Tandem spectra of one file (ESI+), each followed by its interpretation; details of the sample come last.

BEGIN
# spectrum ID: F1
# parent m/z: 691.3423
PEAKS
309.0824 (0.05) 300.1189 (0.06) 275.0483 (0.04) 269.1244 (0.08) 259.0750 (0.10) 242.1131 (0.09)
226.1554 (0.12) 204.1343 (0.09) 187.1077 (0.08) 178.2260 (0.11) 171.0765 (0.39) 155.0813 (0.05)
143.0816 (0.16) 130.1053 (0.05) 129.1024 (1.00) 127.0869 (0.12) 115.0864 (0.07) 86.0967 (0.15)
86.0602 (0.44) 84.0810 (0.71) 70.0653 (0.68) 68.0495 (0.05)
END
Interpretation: By mass alone: 171.0765 C7H11N2O3+, 143.0816 C6H11N2O2+, 129.1024 C6H13N2O+, 127.0869 C6H11N2O+, 115.0864 C5H11N2O+, 86.0967 C5H12N+, 86.0602 C4H8NO+, 84.0810 C5H10N+, 70.0653 C4H8N+. No formula scored well. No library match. Energy setting: 50.

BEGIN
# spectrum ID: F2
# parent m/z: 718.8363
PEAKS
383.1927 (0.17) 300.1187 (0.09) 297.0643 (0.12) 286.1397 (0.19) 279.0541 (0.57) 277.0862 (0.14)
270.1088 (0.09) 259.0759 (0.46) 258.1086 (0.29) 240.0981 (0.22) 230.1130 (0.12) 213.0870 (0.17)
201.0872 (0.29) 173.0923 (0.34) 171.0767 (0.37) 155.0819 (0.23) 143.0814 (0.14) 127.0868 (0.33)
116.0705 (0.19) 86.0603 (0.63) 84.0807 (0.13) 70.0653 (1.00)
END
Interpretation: By mass alone: 173.0923 C7H13N2O3+, 171.0767 C7H11N2O3+, 155.0819 C7H11N2O2+, 143.0814 C6H11N2O2+, 127.0868 C6H11N2O+, 116.0705 C5H10NO2+, 86.0603 C4H8NO+, 84.0807 C5H10N+, 70.0653 C4H8N+. No formula scored well. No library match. Energy setting: 50.

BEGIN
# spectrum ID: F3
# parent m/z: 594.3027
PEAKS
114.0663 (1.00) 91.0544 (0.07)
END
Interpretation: By mass alone: 114.0663 C4H8N3O+, 91.0544 C7H7+. Tentative formulas, best first: C29H44N3O10+ (score 0.50, explains 89%). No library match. Energy setting: 80.

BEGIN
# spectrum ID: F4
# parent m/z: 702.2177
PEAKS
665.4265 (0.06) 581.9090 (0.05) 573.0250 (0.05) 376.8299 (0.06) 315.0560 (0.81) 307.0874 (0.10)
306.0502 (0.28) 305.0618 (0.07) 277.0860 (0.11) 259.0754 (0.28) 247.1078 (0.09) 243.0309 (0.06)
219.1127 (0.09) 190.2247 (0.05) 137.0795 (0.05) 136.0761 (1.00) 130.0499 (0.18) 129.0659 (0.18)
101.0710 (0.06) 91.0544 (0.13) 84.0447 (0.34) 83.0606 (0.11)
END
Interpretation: By mass alone: 136.0761 C8H10NO+, 130.0499 C5H8NO3+, 129.0659 C5H9N2O2+, 101.0710 C4H9N2O+, 91.0544 C7H7+, 84.0447 C4H6NO+, 83.0606 C4H7N2+. No formula scored well. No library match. Energy setting: 40.

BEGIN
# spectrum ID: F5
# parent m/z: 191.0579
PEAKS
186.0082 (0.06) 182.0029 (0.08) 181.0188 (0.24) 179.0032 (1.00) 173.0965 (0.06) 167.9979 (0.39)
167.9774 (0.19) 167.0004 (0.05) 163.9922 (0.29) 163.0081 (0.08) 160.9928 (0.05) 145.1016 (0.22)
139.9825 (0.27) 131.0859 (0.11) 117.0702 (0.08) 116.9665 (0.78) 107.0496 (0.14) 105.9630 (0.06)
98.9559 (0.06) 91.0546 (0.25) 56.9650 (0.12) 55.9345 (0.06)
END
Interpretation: By mass alone: 117.0702 C9H9+. No formula scored well. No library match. Energy setting: 30.

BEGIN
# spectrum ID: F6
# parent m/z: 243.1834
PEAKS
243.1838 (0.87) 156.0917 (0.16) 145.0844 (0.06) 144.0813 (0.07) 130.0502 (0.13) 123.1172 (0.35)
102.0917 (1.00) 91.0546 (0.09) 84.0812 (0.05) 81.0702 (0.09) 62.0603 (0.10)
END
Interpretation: By mass alone: 123.1172 C9H15+, 102.0917 C5H12NO+, 91.0546 C7H7+, 84.0812 C5H10N+, 81.0702 C6H9+, 62.0603 C2H8NO+. No formula scored well. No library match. Energy setting: 25.

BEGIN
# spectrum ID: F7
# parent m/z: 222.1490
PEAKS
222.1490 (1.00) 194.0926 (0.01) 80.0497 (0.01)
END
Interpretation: [M]+ of C13H20NO2; best candidate, uncertain: 8-pyridin-1-ium-1-yloctanoic acid, O=C(O)CCCCCCC[n+]1ccccc1. A better scan would help confirm this. Energy setting: 15.
Peak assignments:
  m/z 80.0497 C5H6N+
  m/z 222.1490 C13H20NO2+ (precursor)
Chance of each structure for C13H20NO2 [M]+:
  8-pyridin-1-ium-1-yloctanoic acid, O=C(O)CCCCCCC[n+]1ccccc1: 58%
  none of these: 42%

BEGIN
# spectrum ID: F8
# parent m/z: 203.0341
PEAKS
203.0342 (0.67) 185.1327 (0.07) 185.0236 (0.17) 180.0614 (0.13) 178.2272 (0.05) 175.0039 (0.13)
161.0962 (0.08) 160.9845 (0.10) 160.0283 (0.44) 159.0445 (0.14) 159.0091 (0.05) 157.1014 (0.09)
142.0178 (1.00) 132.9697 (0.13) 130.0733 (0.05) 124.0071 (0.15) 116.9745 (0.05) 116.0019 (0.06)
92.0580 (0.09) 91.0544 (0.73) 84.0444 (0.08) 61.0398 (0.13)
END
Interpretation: Ion formula probably C11H7O4+. Energy setting: 25.

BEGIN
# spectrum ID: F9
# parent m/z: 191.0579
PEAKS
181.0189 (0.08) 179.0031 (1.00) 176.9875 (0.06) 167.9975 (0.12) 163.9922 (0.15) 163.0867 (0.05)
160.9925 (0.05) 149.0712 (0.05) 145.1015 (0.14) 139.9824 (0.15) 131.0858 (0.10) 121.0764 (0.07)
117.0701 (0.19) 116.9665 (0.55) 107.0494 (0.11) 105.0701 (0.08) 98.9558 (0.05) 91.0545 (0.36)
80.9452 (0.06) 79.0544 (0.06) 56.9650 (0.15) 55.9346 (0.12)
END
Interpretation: By mass alone: 117.0701 C9H9+, 79.0544 C6H7+. No formula scored well. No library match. Energy setting: 40.

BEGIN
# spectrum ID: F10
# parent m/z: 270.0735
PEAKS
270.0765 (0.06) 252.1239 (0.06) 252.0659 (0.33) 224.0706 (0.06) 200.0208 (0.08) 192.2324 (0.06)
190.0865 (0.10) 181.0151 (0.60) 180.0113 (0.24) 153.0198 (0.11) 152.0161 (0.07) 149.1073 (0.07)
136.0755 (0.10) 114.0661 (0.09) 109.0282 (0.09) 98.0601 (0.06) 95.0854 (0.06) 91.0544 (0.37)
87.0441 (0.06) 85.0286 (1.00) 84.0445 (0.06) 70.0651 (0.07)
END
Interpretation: By mass alone: 136.0755 C8H10NO+, 114.0661 C4H8N3O+, 109.0282 C6H5O2+, 98.0601 C5H8NO+, 95.0854 C7H11+, 91.0544 C7H7+, 87.0441 C4H7O2+, 85.0286 C4H5O2+, 84.0445 C4H6NO+, 70.0651 C4H8N+. No formula scored well. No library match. Energy setting: 50.

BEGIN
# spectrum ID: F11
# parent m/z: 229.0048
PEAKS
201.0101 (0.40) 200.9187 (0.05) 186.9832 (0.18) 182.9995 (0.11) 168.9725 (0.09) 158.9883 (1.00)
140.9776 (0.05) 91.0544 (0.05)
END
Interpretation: Mass differences fit CO to 201.0101, CH2O2 to 182.9995. No formula scored well. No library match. Energy setting: 25.

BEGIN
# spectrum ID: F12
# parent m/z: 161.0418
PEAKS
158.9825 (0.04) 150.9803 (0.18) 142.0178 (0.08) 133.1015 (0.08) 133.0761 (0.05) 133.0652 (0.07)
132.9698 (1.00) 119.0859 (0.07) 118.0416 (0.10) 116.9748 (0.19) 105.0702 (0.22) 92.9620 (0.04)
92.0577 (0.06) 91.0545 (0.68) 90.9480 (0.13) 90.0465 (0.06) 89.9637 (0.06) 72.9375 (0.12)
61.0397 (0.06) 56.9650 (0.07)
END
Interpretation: No formula scored well. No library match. Energy setting: 30.

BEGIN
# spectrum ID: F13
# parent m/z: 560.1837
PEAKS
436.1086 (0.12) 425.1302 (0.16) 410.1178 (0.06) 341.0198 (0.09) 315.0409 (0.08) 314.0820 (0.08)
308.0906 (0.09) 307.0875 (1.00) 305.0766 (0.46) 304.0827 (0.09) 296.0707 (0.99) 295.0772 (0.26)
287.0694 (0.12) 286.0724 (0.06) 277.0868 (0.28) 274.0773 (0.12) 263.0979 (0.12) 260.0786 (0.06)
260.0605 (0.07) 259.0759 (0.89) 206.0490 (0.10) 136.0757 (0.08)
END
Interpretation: By mass alone: 136.0757 C8H10NO+. No formula scored well. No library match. Energy setting: 40.

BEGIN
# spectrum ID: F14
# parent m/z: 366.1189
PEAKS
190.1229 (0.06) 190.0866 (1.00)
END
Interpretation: Ion C17H20NO8+, likely [M+H]+ of C17H19NO8; structure open. Energy setting: 25.
Peak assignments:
  m/z 190.0866 C11H12NO2+
  m/z 190.1229 C12H16NO+

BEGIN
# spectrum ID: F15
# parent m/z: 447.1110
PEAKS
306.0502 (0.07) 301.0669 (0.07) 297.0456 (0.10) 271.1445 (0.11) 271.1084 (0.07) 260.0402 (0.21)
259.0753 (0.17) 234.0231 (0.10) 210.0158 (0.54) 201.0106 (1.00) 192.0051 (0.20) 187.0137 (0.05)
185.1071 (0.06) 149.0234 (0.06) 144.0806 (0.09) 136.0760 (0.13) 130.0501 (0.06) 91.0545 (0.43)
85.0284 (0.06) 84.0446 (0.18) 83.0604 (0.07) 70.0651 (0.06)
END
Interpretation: By mass alone: 144.0806 C10H10N+, 136.0760 C8H10NO+, 130.0501 C5H8NO3+, 91.0545 C7H7+, 85.0284 C4H5O2+, 84.0446 C4H6NO+, 83.0604 C4H7N2+, 70.0651 C4H8N+. No formula scored well. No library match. Energy setting: 50.

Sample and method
Organism listed for the study: Homo sapiens
Title: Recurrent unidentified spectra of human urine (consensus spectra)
